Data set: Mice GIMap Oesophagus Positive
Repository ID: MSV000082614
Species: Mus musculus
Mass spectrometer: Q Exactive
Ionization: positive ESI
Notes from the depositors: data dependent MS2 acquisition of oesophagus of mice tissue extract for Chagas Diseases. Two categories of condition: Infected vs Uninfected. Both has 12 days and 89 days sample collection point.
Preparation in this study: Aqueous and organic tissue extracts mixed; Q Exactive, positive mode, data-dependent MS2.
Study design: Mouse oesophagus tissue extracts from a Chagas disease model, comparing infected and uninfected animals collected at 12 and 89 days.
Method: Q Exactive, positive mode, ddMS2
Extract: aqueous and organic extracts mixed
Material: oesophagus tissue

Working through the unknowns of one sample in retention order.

{"spectrumId": "F1", "rtSeconds": 51, "z": "1+", "precursor": 347.1923, "mz_array": [56.0499, 60.0447, 70.0652, 72.0808, 74.0601, 83.0603, 84.0444, 84.0808, 86.0964, 105.0658, 113.0597, 126.0545, 129.1021, 132.1019, 181.0604, 216.0979, 329.1818, 330.1653], "intensity_array": [117, 922, 314, 283, 275, 205, 417, 325, 999, 501, 161, 113, 151, 245, 176, 719, 264, 114], "annotation": ["C3H6N+", "C2H6NO+", "C4H8N+", "C4H10N+", "C3H8NO+", "C4H7N2+", "C4H6NO+", "C5H10N+", "C5H12N+", "C3H9N2O2+", "C6H9O2+", "C6H8NO2+", "C6H13N2O+", "C6H14NO2+", "C8H9N2O3+", "C8H14N3O4+", "C14H25N4O5+ (H2O lost)", "C14H24N3O6+ (NH3 lost)"]}
Call: Tentatively Ser-Gln-Ile, CCC(C)C(NC(=O)C(CCC(N)=O)NC(=O)C(N)CO)C(=O)O or a related isomer (C14H26N4O6, [M+H]+). Class: Carboxylic acids and derivatives. Confidence 0.52.
Structure candidates for C14H26N4O6 [M+H]+, most likely first: Ser-Gln-Ile, CCC(C)C(NC(=O)C(CCC(N)=O)NC(=O)C(N)CO)C(=O)O: 0.13 | Ser-Gln-Leu, CC(C)CC(NC(=O)C(CCC(N)=O)NC(=O)C(N)CO)C(=O)O: 0.10 | something else: 0.77

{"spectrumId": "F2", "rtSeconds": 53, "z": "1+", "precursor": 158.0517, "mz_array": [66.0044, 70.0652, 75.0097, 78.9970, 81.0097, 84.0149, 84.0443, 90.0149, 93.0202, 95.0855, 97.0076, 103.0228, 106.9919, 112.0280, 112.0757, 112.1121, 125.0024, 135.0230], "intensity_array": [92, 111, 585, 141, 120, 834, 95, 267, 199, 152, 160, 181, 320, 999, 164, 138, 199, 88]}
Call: By mass alone: 112.0757 C6H10NO+, 84.0443 C4H6NO+.

{"spectrumId": "F3", "rtSeconds": 53, "z": "1+", "precursor": 219.1339, "mz_array": [57.0702, 60.0446, 70.0651, 72.0808, 74.0600, 81.0699, 86.0964, 93.0699, 103.0390, 110.0712, 113.0596, 120.0807, 121.1012, 132.1019, 156.0766, 173.1284, 201.1234, 219.1339], "intensity_array": [144, 999, 118, 456, 100, 126, 856, 88, 83, 131, 417, 119, 92, 679, 92, 360, 91, 314], "annotation": ["C4H9+", "C2H6NO+", "C4H8N+", "C4H10N+", "C3H8NO+", "C6H9+", "C5H12N+", "C7H9+", "C4H7O3+", "", "C6H9O2+", "C8H10N+ (CH9NO4 lost)", "", "C6H14NO2+ (C3H5NO2 lost)", "", "C8H17N2O2+ (CH2O2 lost)", "C9H17N2O3+ (H2O lost)", "C9H19N2O4+ precursor"]}
Call: Likely formula C9H18N2O4 ([M+H]+, ion C9H19N2O4+). Class: Carboxylic acids and derivatives. Confidence 0.96.
Structure candidates for C9H18N2O4 [M+H]+, most likely first: Serylleucine, CC(C)CC(NC(=O)C(N)CO)C(=O)O: 0.30 | Ser-Ile, CCC(C)C(NC(=O)C(N)CO)C(=O)O: 0.13 | something else: 0.57

{"spectrumId": "F4", "rtSeconds": 54, "z": "1+", "precursor": 245.1856, "mz_array": [55.0546, 67.0543, 69.0699, 70.0651, 72.0807, 81.0699, 84.0807, 86.0963, 91.0541, 113.0344, 129.1021, 132.1014, 144.0807, 164.9845, 170.9137, 188.9245, 196.9294, 245.1868], "intensity_array": [31, 33, 105, 64, 67, 33, 90, 999, 32, 134, 49, 28, 41, 56, 124, 84, 55, 87], "annotation": ["", "", "C5H9+", "C4H8N+", "C4H10N+", "", "C5H10N+", "C5H12N+", "", "C4H5N2O2+", "C6H13N2O+", "", "", "", "", "", "", "C12H25N2O3+ precursor"]}
Call: [M+H]+ of C12H24N2O3; probably H-Leu-Ile-OH, CCC(C)C(NC(=O)C(N)CC(C)C)C(=O)O or a near isomer. Class: Carboxylic acids and derivatives. Confidence 0.72.
Structure candidates for C12H24N2O3 [M+H]+, most likely first: H-Leu-Ile-OH, CCC(C)C(NC(=O)C(N)CC(C)C)C(=O)O: 0.05 | Leucylleucine, CC(C)CC(N)C(=O)NC(CC(C)C)C(=O)O: 0.05 | H-Ile-Leu-OH, CCC(C)C(N)C(=O)NC(CC(C)C)C(=O)O: 0.05 | Isoleucylisoleucine, CCC(C)C(N)C(=O)NC(C(=O)O)C(C)CC: 0.04 | something else: 0.81

{"spectrumId": "F5", "rtSeconds": 54, "z": "1+", "precursor": 337.1505, "mz_array": [55.0545, 67.0542, 69.0699, 70.0652, 72.0808, 76.0393, 81.0697, 84.0443, 84.0807, 86.0963, 95.0854, 110.0711, 120.0807, 129.1018, 133.0607, 177.1021, 205.0969, 319.1386], "intensity_array": [29, 24, 31, 127, 78, 52, 24, 39, 82, 79, 25, 44, 999, 42, 77, 485, 134, 36], "annotation": ["", "", "", "C4H8N+", "C4H10N+", "C2H6NO2+", "", "", "C5H10N+", "C5H12N+", "", "C5H8N3+", "C8H10N+", "C6H13N2O+", "C4H9N2O3+", "C10H13N2O+", "C11H13N2O2+", ""]}
Call: Tentatively NCC(=O)NC(Cc1ccccc1)C(=O)NCC(=O)NCC(=O)O or a related isomer (C15H20N4O5, [M+H]+). Class: Polypeptides. Confidence 0.51.
Structure candidates for C15H20N4O5 [M+H]+, most likely first: NCC(=O)NC(Cc1ccccc1)C(=O)NCC(=O)NCC(=O)O: 0.51 | something else: 0.49

{"spectrumId": "F6", "rtSeconds": 55, "z": "1+", "precursor": 404.1923, "mz_array": [60.0445, 70.0652, 72.0808, 84.0445, 84.0808, 86.0964, 110.0711, 120.0809, 129.1023, 132.0811, 136.0618, 144.0812, 159.0915, 187.0866, 245.0919, 262.1190, 348.0704, 380.1286], "intensity_array": [79, 268, 220, 114, 329, 368, 82, 77, 190, 111, 999, 138, 493, 62, 200, 188, 102, 134], "annotation": ["C2H6NO+", "C4H8N+", "C4H10N+", "C4H6NO+", "C5H10N+", "C5H12N+", "C5H8N3+", "C8H10N+", "C6H13N2O+", "C9H10N+", "C5H6N5+", "C10H10N+", "C10H11N2+", "C11H11N2O+", "C13H13N2O3+", "C13H16N3O3+", "", ""]}
Call: Likely formula C19H25N5O5 ([M+H]+, ion C19H26N5O5+). Class: Polypeptides. Confidence 0.86.
Structure candidates for C19H25N5O5 [M+H]+, most likely first: CC(N)C(=O)NC(C)C(=O)NC(Cc1c[nH]c2ccccc12)C(=O)NCC(=O)O (in silico): 0.14 | something else: 0.86

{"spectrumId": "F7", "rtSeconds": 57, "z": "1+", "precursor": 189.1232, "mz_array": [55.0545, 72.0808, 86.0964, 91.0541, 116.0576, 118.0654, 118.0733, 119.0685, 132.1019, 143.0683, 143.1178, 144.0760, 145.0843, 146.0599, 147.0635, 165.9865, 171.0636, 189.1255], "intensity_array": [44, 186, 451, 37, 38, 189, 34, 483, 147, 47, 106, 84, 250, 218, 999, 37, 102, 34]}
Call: The ion is C8H17N2O3+. Some main peaks are unassigned, so the spectrum may be mixed.

{"spectrumId": "F8", "rtSeconds": 57, "z": "1+", "precursor": 401.3119, "mz_array": [60.0809, 70.0652, 72.0808, 84.0444, 84.0808, 85.0646, 86.0964, 102.0914, 110.0714, 129.1024, 183.1492, 211.1437, 215.1387, 217.1191, 229.0186, 229.1552, 342.2385, 401.3102], "intensity_array": [44, 434, 150, 75, 999, 49, 163, 42, 63, 44, 101, 73, 87, 68, 33, 37, 64, 325], "annotation": ["C3H10N+", "C4H8N+", "C4H10N+", "C4H6NO+", "C5H10N+", "C5H9O+", "C5H12N+", "C5H12NO+", "C5H8N3+", "C6H13N2O+", "C10H19N2O+", "C11H19N2O2+", "C10H19N2O3+", "", "", "", "C17H32N3O4+ (C3H9N lost)", "C20H41N4O4+ precursor"]}
Call: Best ion formula, uncertain: C20H41N4O4+. Confidence 0.74.

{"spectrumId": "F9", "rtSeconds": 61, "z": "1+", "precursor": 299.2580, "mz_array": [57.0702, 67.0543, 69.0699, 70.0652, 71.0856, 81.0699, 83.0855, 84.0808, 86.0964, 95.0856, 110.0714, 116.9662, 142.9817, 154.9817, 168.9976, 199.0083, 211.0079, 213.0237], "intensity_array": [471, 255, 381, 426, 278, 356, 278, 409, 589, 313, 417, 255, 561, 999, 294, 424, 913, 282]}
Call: By mass alone: 95.0856 C7H11+, 86.0964 C5H12N+, 84.0808 C5H10N+, 83.0855 C6H11+, 81.0699 C6H9+, 71.0856 C5H11+, 70.0652 C4H8N+, 69.0699 C5H9+, 67.0543 C5H7+, 57.0702 C4H9+.

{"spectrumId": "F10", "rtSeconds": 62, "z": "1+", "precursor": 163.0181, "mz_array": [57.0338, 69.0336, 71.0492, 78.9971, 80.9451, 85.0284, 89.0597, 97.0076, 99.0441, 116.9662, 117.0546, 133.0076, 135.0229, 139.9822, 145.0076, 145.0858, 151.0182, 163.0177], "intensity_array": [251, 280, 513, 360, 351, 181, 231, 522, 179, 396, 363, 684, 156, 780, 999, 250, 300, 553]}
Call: Precursor loses H2O to 145.0076, CO to 135.0229, CH2O to 133.0076. By mass alone: 85.0284 C4H5O2+, 71.0492 C4H7O+, 69.0336 C4H5O+, 57.0338 C3H5O+.

{"spectrumId": "F11", "rtSeconds": 62, "z": "1+", "precursor": 375.1871, "mz_array": [70.0288, 70.0652, 72.0808, 84.0443, 84.0807, 86.0964, 87.0553, 102.0549, 129.1021, 132.1019, 136.0394, 157.0607, 181.0610, 199.0715, 216.0978, 226.0822, 244.0929, 357.1765], "intensity_array": [135, 161, 267, 613, 179, 999, 296, 464, 110, 218, 158, 126, 136, 116, 325, 265, 495, 116], "annotation": ["C3H4NO+", "C4H8N+", "C4H10N+", "C4H6NO+", "C5H10N+", "C5H12N+", "C3H7N2O+", "C4H8NO2+", "C6H13N2O+", "C6H14NO2+", "C7H6NO2+", "C6H9N2O3+", "C8H9N2O3+", "C8H11N2O4+", "C8H14N3O4+", "C9H12N3O4+", "C9H14N3O5+", "C15H25N4O6+ (H2O lost)"]}
Call: Tentatively Asn-Glu-Ile, CCC(C)C(NC(=O)C(CCC(=O)O)NC(=O)C(N)CC(N)=O)C(=O)O or a related isomer (C15H26N4O7, [M+H]+). Class: Polypeptides. Confidence 0.52.
Structure candidates for C15H26N4O7 [M+H]+, most likely first: Asn-Glu-Ile, CCC(C)C(NC(=O)C(CCC(=O)O)NC(=O)C(N)CC(N)=O)C(=O)O: 0.34 | Asn-Glu-Leu, CC(C)CC(NC(=O)C(CCC(=O)O)NC(=O)C(N)CC(N)=O)C(=O)O: 0.03 | something else: 0.63

{"spectrumId": "F12", "rtSeconds": 65, "z": "1+", "precursor": 409.2779, "mz_array": [55.0545, 56.0498, 70.0652, 72.0808, 84.0444, 84.0808, 86.0964, 102.0550, 118.0862, 120.0808, 129.1021, 129.1389, 136.0760, 151.1208, 154.0837, 197.1271, 296.1945, 409.2791], "intensity_array": [36, 23, 161, 136, 61, 290, 135, 36, 23, 97, 115, 40, 49, 61, 23, 53, 272, 999], "annotation": ["C4H7+", "C3H6N+", "C4H8N+", "C4H10N+", "C4H6NO+", "C5H10N+", "C5H12N+", "C4H8NO2+", "C5H12NO2+", "C8H10N+", "C6H13N2O+", "C7H17N2+", "C8H10NO+", "C7H16N2Na+", "C6H13NNaO2+", "", "C13H27N3NaO3+", "C19H38N4NaO4+ precursor"]}
Call: Likely formula C19H38N4O4 ([M+Na]+, ion C19H38N4NaO4+). Class: Carboxylic acids and derivatives. Another ion of the same compound would help confirm this. Confidence 0.89.

{"spectrumId": "F13", "rtSeconds": 66, "z": "1+", "precursor": 361.2076, "mz_array": [56.0498, 60.0447, 70.0651, 72.0808, 74.0600, 83.0603, 84.0444, 84.0808, 86.0964, 119.0816, 129.1023, 132.1019, 140.0708, 143.1181, 184.1078, 212.1038, 230.1135, 343.1971], "intensity_array": [95, 113, 126, 360, 377, 222, 357, 198, 999, 78, 139, 317, 231, 92, 128, 96, 154, 309], "annotation": ["C3H6N+", "C2H6NO+", "C4H8N+", "C4H10N+", "C3H8NO+", "C4H7N2+", "C4H6NO+", "C5H10N+", "C5H12N+", "C4H11N2O2+", "C6H13N2O+", "C6H14NO2+", "C7H10NO2+", "C7H15N2O+", "C8H14N3O2+", "", "C9H16N3O4+", "C15H27N4O5+ (H2O lost)"]}
Call: Tentatively Gln-Thr-Leu, CC(C)CC(NC(=O)C(NC(=O)C(N)CCC(N)=O)C(C)O)C(=O)O or a related isomer (C15H28N4O6, [M+H]+). Confidence 0.51.
Structure candidates for C15H28N4O6 [M+H]+, most likely first: Gln-Thr-Leu, CC(C)CC(NC(=O)C(NC(=O)C(N)CCC(N)=O)C(C)O)C(=O)O: 0.30 | Gln-Thr-Ile, CCC(C)C(NC(=O)C(NC(=O)C(N)CCC(N)=O)C(C)O)C(=O)O: 0.11 | something else: 0.59

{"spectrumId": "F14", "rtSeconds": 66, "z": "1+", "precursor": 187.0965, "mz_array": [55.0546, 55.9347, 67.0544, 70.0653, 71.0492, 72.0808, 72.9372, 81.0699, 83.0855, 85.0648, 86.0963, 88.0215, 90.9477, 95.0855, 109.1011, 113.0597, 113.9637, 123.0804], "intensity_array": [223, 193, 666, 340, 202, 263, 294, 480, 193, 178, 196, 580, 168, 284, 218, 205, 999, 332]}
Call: Precursor loses CH2O2 + H2O to 123.0804, C5H8O4 to 55.0546. By mass alone: 123.0804 C8H11O+, 113.0597 C6H9O2+, 109.1011 C8H13+, 95.0855 C7H11+, 85.0648 C5H9O+, 83.0855 C6H11+, 81.0699 C6H9+, 71.0492 C4H7O+, 70.0653 C4H8N+, 67.0544 C5H7+, 55.0546 C4H7+.

{"spectrumId": "F15", "rtSeconds": 68, "z": "1+", "precursor": 304.1754, "mz_array": [60.0446, 69.0336, 70.0652, 72.0808, 74.0600, 84.0808, 86.0964, 87.0553, 101.0710, 110.0716, 113.0597, 114.0913, 129.1023, 132.1020, 145.0971, 159.1128, 173.0921, 187.1078], "intensity_array": [64, 82, 70, 245, 76, 55, 141, 41, 33, 28, 999, 57, 35, 39, 86, 325, 78, 133], "annotation": ["", "C4H5O+", "", "", "", "", "", "", "", "", "C6H9O2+", "", "", "", "", "", "", ""]}
Call: Best ion formula, uncertain: C14H26NO6+. Confidence 0.90.

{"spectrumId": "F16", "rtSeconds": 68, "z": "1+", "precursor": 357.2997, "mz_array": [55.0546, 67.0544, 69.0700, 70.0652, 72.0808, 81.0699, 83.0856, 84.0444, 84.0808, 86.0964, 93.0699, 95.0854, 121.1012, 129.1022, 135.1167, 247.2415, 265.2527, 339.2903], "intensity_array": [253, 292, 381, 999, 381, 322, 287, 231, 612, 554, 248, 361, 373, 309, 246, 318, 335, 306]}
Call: Precursor loses H2O to 339.2903. By mass alone: 135.1167 C10H15+, 129.1022 C6H13N2O+, 95.0854 C7H11+, 93.0699 C7H9+, 86.0964 C5H12N+, 84.0808 C5H10N+, 84.0444 C4H6NO+, 83.0856 C6H11+, 81.0699 C6H9+, 72.0808 C4H10N+, 70.0652 C4H8N+, 69.0700 C5H9+, 67.0544 C5H7+, 55.0546 C4H7+.

{"spectrumId": "F17", "rtSeconds": 69, "z": "1+", "precursor": 324.1556, "mz_array": [60.0446, 70.0652, 72.0808, 74.0602, 84.0444, 84.0808, 86.0963, 110.0711, 112.0504, 120.0807, 129.1023, 131.0816, 159.0766, 166.0861, 177.1010, 207.1129, 233.9641, 235.1085], "intensity_array": [208, 217, 348, 107, 153, 337, 269, 89, 157, 999, 149, 174, 218, 275, 102, 227, 107, 80], "annotation": ["C2H6NO+", "C4H8N+", "C4H10N+", "C3H8NO+", "C4H6NO+", "C5H10N+", "C5H12N+", "C5H8N3+", "C4H6N3O+", "C8H10N+", "C6H13N2O+", "C5H11N2O2+", "C6H11N2O3+", "C9H12NO2+", "", "C11H15N2O2+", "", "C12H15N2O3+ (C3H7NO2 lost)"]}
Call: [M+H]+ of C15H21N3O5; probably Ala-Ser-Phe, CC(N)C(=O)NC(CO)C(=O)NC(Cc1ccccc1)C(=O)O or a near isomer. Class: Polypeptides. Confidence 0.74.
Structure candidates for C15H21N3O5 [M+H]+, most likely first: Ala-Ser-Phe, CC(N)C(=O)NC(CO)C(=O)NC(Cc1ccccc1)C(=O)O: 0.74 | something else: 0.26

{"spectrumId": "F18", "rtSeconds": 72, "z": "1+", "precursor": 332.2176, "mz_array": [72.0808, 74.0601, 84.0443, 86.0963, 101.0709, 102.0550, 132.1019, 155.0814, 173.0921, 173.1283, 185.1647, 199.1804, 201.0868, 201.1233, 203.1387, 213.1595, 227.1752, 243.1339], "intensity_array": [342, 53, 110, 999, 34, 81, 81, 44, 59, 176, 157, 124, 71, 87, 61, 110, 74, 42], "annotation": ["C4H10N+", "C3H8NO+", "C4H6NO+", "C5H12N+", "", "C4H8NO2+", "C6H14NO2+", "C7H11N2O2+", "C7H13N2O3+", "C8H17N2O2+", "C10H21N2O+", "C11H23N2O+", "C8H13N2O4+", "C9H17N2O3+", "C9H19N2O3+", "C11H21N2O2+", "C12H23N2O2+", "C11H19N2O4+ (C4H11NO lost)"]}
Call: Likely formula C15H29N3O5 ([M+H]+, ion C15H30N3O5+). Class: Polypeptides. Confidence 0.97.
Structure candidates for C15H29N3O5 [M+H]+, most likely first: Ile-Ile-Ser, CCC(C)C(N)C(=O)NC(C(=O)NC(CO)C(=O)O)C(C)CC: 0.09 | Ile-Leu-Ser, CCC(C)C(N)C(=O)NC(CC(C)C)C(=O)NC(CO)C(=O)O: 0.08 | Leu-Ile-Ser, CCC(C)C(NC(=O)C(N)CC(C)C)C(=O)NC(CO)C(=O)O: 0.07 | Leu-Leu-Ser, CC(C)CC(N)C(=O)NC(CC(C)C)C(=O)NC(CO)C(=O)O: 0.05 | something else: 0.71

{"spectrumId": "F19", "rtSeconds": 75, "z": "1+", "precursor": 352.1863, "mz_array": [56.0498, 60.0446, 70.0651, 72.0808, 84.0444, 84.0809, 86.0963, 91.0543, 110.0712, 120.0807, 129.1024, 136.0757, 143.1176, 166.0863, 219.1486, 235.1073, 249.1600, 263.1038], "intensity_array": [83, 90, 357, 381, 210, 323, 584, 108, 138, 999, 154, 553, 143, 88, 155, 93, 120, 86], "annotation": ["C3H6N+", "C2H6NO+", "C4H8N+", "C4H10N+", "C4H6NO+", "C5H10N+", "C5H12N+", "C7H7+", "C5H8N3+", "C8H10N+", "C6H13N2O+", "C8H10NO+", "C7H15N2O+", "C9H12NO2+", "C13H19N2O+", "C12H15N2O3+", "C14H21N2O2+", ""]}
Call: Tentatively Val-Ala-Tyr, CC(NC(=O)C(N)C(C)C)C(=O)NC(Cc1ccc(O)cc1)C(=O)O or a related isomer (C17H25N3O5, [M+H]+). Confidence 0.52.
Structure candidates for C17H25N3O5 [M+H]+, most likely first: Val-Ala-Tyr, CC(NC(=O)C(N)C(C)C)C(=O)NC(Cc1ccc(O)cc1)C(=O)O: 0.36 | Ala-Val-Tyr, CC(N)C(=O)NC(C(=O)NC(Cc1ccc(O)cc1)C(=O)O)C(C)C: 0.03 | something else: 0.61

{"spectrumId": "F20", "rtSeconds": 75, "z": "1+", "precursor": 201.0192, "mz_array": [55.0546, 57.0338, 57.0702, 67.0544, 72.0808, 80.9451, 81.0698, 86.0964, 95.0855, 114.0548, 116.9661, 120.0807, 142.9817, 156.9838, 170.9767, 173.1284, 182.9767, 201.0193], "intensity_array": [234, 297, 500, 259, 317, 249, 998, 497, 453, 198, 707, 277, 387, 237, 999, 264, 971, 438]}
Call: No annotation.

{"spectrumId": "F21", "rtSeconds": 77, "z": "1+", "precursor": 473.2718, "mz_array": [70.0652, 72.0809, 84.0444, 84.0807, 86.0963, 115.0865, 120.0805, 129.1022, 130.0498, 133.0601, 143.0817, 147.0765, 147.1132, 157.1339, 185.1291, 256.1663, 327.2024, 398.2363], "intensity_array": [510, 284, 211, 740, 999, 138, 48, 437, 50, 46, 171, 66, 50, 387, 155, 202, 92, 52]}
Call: By mass alone: 157.1339 C8H17N2O+, 147.1132 C6H15N2O2+, 147.0765 C5H11N2O3+, 143.0817 C6H11N2O2+, 130.0498 C5H8NO3+, 129.1022 C6H13N2O+, 115.0865 C5H11N2O+, 86.0963 C5H12N+, 84.0807 C5H10N+, 84.0444 C4H6NO+, 72.0809 C4H10N+, 70.0652 C4H8N+.

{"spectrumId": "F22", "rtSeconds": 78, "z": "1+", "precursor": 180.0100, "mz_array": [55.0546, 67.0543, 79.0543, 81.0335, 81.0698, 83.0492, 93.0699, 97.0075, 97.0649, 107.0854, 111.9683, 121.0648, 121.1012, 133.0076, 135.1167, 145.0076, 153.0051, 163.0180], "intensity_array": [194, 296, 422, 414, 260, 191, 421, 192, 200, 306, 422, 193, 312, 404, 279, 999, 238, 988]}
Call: By mass alone: 81.0335 C5H5O+.

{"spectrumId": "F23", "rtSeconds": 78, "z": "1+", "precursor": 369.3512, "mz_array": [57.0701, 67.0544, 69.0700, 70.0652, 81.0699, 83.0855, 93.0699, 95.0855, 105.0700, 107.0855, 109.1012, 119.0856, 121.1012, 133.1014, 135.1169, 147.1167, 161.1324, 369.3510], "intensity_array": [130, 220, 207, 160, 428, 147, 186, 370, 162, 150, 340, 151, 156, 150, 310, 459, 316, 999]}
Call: By mass alone: 161.1324 C12H17+, 147.1167 C11H15+, 135.1169 C10H15+, 133.1014 C10H13+, 119.0856 C9H11+, 109.1012 C8H13+, 107.0855 C8H11+, 105.0700 C8H9+, 95.0855 C7H11+, 93.0699 C7H9+, 83.0855 C6H11+, 81.0699 C6H9+, 70.0652 C4H8N+, 69.0700 C5H9+, 67.0544 C5H7+, 57.0701 C4H9+.

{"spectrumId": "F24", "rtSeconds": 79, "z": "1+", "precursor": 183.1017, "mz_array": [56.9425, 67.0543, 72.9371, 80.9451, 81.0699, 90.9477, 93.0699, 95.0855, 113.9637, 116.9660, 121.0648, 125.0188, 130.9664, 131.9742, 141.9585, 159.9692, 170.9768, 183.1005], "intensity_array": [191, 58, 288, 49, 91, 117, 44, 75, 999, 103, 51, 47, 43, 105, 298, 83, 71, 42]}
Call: Best ion formula, uncertain: C10H15O3+. This spectrum alone may not be enough to confirm it. Some main peaks are unassigned, so the spectrum may be mixed.

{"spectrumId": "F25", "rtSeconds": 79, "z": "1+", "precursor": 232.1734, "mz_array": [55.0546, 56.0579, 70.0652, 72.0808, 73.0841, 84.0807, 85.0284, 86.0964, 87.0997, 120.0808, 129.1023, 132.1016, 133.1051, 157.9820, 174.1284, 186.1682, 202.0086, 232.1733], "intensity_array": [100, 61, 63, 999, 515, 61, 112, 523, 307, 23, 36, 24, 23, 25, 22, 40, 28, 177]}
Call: Tentatively ValylIsoleucine, CCC(C)C(NC(=O)C(N)C(C)C)C(=O)O or a related isomer (C11H22N2O3, [M+H]+). Class: Carboxylic acids and derivatives. What was isolated is the M+1 isotope of that ion. Confidence 0.51.
